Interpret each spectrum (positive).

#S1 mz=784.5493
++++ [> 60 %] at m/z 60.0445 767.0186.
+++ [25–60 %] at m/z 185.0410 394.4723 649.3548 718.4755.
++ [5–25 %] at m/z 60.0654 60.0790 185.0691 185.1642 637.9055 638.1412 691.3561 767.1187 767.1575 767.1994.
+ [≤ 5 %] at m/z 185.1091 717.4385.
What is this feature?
Ion formula probably C43H79NO9P+. This scan alone may not settle the call. Much of the strong signal is not assigned to this ion. RT = 9.8 min

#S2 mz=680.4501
++++ [> 60 %] at m/z 60.0438 [C2H6NO+].
+++ [25–60 %] at m/z 276.9081.
++ [5–25 %] at m/z 55.0156 59.9451 60.0843 90.0524 201.1126 [C10H17O4+] 282.9778 331.1711 331.2040 562.6008.
+ [≤ 5 %] at m/z 60.0924 240.7425 331.2636.
What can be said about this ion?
Ion formula probably C34H67NO10P+. (p = 0.60). RT = 9.8 min

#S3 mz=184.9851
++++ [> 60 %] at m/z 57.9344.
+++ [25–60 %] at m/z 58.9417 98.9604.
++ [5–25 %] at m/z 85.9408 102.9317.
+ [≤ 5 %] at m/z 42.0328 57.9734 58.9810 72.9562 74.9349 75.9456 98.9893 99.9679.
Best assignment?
Reads as inorganic or metal-containing ion. (p = 0.80). RT = 9.8 min

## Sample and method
Species: Thapsia garganica
Preparation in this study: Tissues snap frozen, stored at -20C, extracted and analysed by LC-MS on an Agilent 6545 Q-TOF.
Study: Thapsia Chemical Defense
